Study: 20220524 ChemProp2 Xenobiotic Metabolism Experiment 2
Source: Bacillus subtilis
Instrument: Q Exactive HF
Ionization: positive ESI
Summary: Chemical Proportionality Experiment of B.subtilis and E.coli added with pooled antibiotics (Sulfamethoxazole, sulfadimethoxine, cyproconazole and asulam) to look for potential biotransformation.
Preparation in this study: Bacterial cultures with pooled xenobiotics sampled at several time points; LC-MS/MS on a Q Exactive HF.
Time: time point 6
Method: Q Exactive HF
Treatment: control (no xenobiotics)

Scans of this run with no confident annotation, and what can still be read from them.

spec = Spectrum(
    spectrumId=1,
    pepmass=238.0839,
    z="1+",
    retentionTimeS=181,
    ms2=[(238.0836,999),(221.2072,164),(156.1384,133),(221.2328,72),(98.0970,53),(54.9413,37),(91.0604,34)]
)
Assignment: Ion formula C13H13NNaO2+; adduct and structure open. Another ion of the same compound would help confirm this.

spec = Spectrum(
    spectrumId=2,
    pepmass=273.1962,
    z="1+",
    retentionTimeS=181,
    ms2=[(273.1958,999,"C17H25N2O+ (precursor)"),(153.1385,621,"C9H17N2+"),(121.0649,609,"C8H9O+"),(255.1124,486),(185.1073,367,"C12H13N2+"),(213.1024,312),(137.0708,130,"C7H9N2O+"),(224.7961,67),(224.8175,56),(227.1161,54),(93.0705,50,"C7H9+"),(149.0701,35,"C8H9N2O+"),(79.9823,26)]
)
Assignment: Tentative composition C17H25N2O+.

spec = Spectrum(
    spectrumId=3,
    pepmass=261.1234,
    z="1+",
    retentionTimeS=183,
    ms2=[(120.0810,999,"C8H10N+"),(86.0970,733,"C5H12N+"),(136.0757,423,"C8H10NO+"),(70.0657,420,"C4H8N+"),(188.1435,197),(261.1246,155,"C14H17N2O3+ (precursor)"),(107.0494,138,"C7H7O+"),(98.0606,131,"C5H8NO+"),(233.1644,125),(219.9975,114),(216.1383,87),(114.0913,60,"C6H12NO+"),(155.0809,58,"C7H11N2O2+"),(91.0547,32),(148.0757,32),(105.0703,31),(69.0703,29),(233.1280,29),(140.0704,26),(113.0701,26),(113.0349,24),(159.0923,24),(170.1028,24)]
)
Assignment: Likely cyclo(tyrosyl-prolyl), O=C1NC(Cc2ccc(O)cc2)C(=O)N2CCCC12 or a close isomer (C14H16N2O3, [M+H]+).
Structure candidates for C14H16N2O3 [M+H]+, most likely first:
cyclo(tyrosyl-prolyl), O=C1NC(Cc2ccc(O)cc2)C(=O)N2CCCC12 0.88
O=C1NC2CCCN(C2=O)C1Cc1ccc(O)cc1 0.06
something else 0.06

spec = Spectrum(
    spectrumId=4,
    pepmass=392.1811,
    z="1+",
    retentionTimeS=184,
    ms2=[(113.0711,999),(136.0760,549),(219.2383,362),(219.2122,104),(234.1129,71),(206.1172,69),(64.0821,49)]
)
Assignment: Fragments with one fitting formula: 136.0760 C8H10NO+, 113.0711 C5H9N2O+. Formula: undetermined. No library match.

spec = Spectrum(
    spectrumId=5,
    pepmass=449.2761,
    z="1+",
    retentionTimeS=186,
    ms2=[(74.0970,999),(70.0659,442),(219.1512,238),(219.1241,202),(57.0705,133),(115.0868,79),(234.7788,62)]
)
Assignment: Fragments with one fitting formula: 115.0868 C5H11N2O+, 74.0970 C4H12N+, 57.0705 C4H9+. Formula: undetermined. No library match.

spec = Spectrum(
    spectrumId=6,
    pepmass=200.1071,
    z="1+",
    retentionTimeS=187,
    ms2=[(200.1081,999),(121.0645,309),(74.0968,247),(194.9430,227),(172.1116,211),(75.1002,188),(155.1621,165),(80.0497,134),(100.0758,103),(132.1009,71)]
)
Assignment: Tentative composition C13H14NO+.

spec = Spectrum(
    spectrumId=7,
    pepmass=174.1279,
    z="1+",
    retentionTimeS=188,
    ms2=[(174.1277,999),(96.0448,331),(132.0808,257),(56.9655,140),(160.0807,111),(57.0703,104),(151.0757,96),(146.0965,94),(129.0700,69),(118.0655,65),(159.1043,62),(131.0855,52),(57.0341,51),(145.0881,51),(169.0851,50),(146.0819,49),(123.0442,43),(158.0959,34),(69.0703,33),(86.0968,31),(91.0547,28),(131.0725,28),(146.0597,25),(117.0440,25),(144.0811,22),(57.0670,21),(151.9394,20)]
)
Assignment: Ion formula C12H16N+; adduct and structure open.

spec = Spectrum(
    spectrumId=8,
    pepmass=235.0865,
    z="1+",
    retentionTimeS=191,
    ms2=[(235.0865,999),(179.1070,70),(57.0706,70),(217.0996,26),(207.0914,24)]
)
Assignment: Tentative composition C15H11N2O+. This scan alone may not settle the call.

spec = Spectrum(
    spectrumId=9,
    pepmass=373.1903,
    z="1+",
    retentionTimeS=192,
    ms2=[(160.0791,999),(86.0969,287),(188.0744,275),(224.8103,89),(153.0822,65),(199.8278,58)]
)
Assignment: Fragments with one fitting formula: 86.0969 C5H12N+. Formula candidates: C16H29N4O4S+ 0.17. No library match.

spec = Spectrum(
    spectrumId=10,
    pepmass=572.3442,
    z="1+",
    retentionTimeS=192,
    ms2=[(70.0657,999,"C4H8N+"),(473.2751,269,"C25H37N4O5+"),(169.1334,228,"C9H17N2O+"),(217.1335,192,"C13H17N2O+"),(120.0809,150,"C8H10N+"),(72.0813,147,"C4H10N+"),(197.1283,143,"C10H17N2O2+"),(245.1283,105,"C14H17N2O2+"),(126.0551,94,"C6H8NO2+"),(376.2229,94,"C20H30N3O4+"),(98.0604,93,"C5H8NO+"),(279.1703,71,"C15H23N2O3+"),(195.1131,39),(360.1905,30),(342.1834,24),(167.1180,21),(263.1396,20)]
)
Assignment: Tentatively CC(C)CC(NC(=O)C(Cc1ccccc1)NC(=O)C1CCCN1C(=O)C1CCCN1C(=O)C(N)C(C)C)C(=O)O or a related isomer (C30H45N5O6, [M+H]+).
Structure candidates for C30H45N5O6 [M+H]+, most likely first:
CC(C)CC(NC(=O)C(Cc1ccccc1)NC(=O)C1CCCN1C(=O)C1CCCN1C(=O)C(N)C(C)C)C(=O)O 0.61
something else 0.39

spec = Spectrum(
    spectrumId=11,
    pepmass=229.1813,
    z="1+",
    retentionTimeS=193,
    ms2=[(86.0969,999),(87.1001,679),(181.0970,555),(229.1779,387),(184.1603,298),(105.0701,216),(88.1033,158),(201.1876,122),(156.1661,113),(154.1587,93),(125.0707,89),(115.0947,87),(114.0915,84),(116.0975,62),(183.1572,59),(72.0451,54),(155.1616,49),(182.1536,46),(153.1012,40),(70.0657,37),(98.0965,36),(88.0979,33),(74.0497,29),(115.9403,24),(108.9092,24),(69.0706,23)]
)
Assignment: Tentative composition C12H23N2O2+. The selected precursor is its M+2 isotope peak.

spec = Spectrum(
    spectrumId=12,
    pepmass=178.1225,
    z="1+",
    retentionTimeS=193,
    ms2=[(105.0702,999,"C8H9+ (*CCc1ccccc1)"),(122.0965,271,"C8H12N+ (*NCCc1ccccc1)"),(88.0220,231),(178.1225,102,"C11H16NO+ (precursor)"),(119.0490,61,"C8H7O+"),(58.0656,38),(109.8756,27)]
)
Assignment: Likely N-Phenethylpropionamide, CCC(=O)NCCc1ccccc1 (C11H15NO, [M+H]+). Class: Benzene and substituted derivatives.
Structure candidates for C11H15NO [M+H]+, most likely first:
N-Phenethylpropionamide, CCC(=O)NCCc1ccccc1 0.76
something else 0.24

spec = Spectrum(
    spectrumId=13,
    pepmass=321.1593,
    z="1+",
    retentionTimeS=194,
    ms2=[(121.0649,999,"C8H9O+"),(201.1025,549,"C12H13N2O+"),(321.1601,471,"C20H21N2O2+ (precursor)"),(219.7460,378),(105.0703,244,"C8H9+"),(58.8975,44)]
)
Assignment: Ion C20H21N2O2+, likely [M+H]+ of C20H20N2O2; structure open.

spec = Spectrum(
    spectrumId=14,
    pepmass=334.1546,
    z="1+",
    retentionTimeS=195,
    ms2=[(130.0651,999,"C9H8N+"),(144.0805,212,"C10H10N+"),(224.8066,131),(188.0701,108,"C11H10NO2+"),(77.1087,43),(56.0763,41)]
)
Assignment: Tentatively O=C(O)C(Cc1c[nH]c2ccccc12)NCc1c[nH]c2ccccc12 (C20H19N3O2, [M+H]+). Class: Indoles and derivatives.
Structure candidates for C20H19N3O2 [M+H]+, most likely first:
O=C(O)C(Cc1c[nH]c2ccccc12)NCc1c[nH]c2ccccc12 0.66
something else 0.34

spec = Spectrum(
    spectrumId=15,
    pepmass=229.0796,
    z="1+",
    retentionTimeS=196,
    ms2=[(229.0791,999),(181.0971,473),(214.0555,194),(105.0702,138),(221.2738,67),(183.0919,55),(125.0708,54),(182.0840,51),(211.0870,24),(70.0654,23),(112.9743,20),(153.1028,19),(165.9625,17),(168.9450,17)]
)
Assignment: Tentative composition C13H13N2S+. The call may need more than this one scan.
